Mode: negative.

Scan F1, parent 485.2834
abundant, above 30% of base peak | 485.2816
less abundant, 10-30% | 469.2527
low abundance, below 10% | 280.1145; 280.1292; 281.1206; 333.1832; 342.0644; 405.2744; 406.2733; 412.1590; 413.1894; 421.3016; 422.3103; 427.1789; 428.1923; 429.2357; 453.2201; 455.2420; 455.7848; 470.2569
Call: Ion formula probably C29H42O4P-. A better scan would help confirm this. Confidence 0.72. tR 109 s. Energy setting: 20.
Peak formulas, by exact mass: m/z 485.2816 C29H42O4P- (precursor) | m/z 469.2527 C28H38O4P- loss of CH4 | m/z 413.1894 C24H30O4P- loss of C5H12
Possible structures for C29H43O4P [M-H]- (probability): 0.34 CC(C)(C)c1cc2c(c(C(C)(C)C)c1)OP(=O)(O)Oc1c(cc(C(C)(C)C)cc1C(C)(C)C)C2 | 0.66 not listed

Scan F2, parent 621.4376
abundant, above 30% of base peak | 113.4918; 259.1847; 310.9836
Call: Ion formula probably C36H61O8-. A better scan would help confirm this. Much of the strong signal is not assigned to this ion. tR 202 s. Energy setting: 20.

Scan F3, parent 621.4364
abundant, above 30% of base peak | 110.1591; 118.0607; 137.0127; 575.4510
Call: Ion formula probably C36H61O8-. A better scan would help confirm this. Much of the strong signal is not assigned to this ion. tR 202 s. Energy setting: 20.

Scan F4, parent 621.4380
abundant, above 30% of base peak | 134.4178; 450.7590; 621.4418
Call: Ion formula probably C36H61O8-. A better scan would help confirm this. tR 203 s. Energy setting: 20.

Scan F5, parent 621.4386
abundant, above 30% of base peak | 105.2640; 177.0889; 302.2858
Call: Ion formula probably C36H61O8-. A better scan would help confirm this. Much of the strong signal is not assigned to this ion. tR 205 s. Energy setting: 20.

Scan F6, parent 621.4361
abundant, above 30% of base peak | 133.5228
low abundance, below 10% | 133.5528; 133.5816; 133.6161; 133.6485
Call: Ion formula probably C36H61O8-. A better scan would help confirm this. Much of the strong signal is not assigned to this ion. tR 205 s. Energy setting: 20.

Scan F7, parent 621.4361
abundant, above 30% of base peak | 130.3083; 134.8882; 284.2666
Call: Ion formula probably C36H61O8-. A better scan would help confirm this. Much of the strong signal is not assigned to this ion. tR 205 s. Energy setting: 20.

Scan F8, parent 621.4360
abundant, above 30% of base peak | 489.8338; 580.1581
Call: Ion formula probably C36H61O8-. A better scan would help confirm this. Much of the strong signal is not assigned to this ion. tR 206 s. Energy setting: 20.

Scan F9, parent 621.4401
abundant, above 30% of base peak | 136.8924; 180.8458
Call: Ion formula probably C36H61O8-. A better scan would help confirm this. Much of the strong signal is not assigned to this ion. tR 207 s. Energy setting: 20.

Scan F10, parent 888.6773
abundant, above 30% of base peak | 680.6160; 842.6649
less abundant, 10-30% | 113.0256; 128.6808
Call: Ion formula C49H94NO12-; adduct and structure open. A better scan would help confirm this. Confidence 0.92. tR 317 s. Energy setting: 20.
Peak formulas, by exact mass: m/z 842.6649 C48H92NO10- loss of CH2O2 | m/z 680.6160 C42H82NO5- | m/z 113.0256 C5H5O3-

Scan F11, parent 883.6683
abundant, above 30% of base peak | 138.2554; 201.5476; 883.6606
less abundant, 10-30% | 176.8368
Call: Ion formula probably C54H91O9-. A better scan would help confirm this. Much of the strong signal is not assigned to this ion. tR 358 s. Energy setting: 20.

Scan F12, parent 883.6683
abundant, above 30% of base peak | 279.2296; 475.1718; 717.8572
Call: Ion formula probably C54H91O9-. tR 358 s. Energy setting: 20.

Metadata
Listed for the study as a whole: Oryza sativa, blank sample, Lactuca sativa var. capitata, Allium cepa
MS platform: Waters Xevo G2 Q-Tof
Sample metadata: organism: Pyrus communis; tissue: fruit storage parenchyma(fruit flesh)
Dataset: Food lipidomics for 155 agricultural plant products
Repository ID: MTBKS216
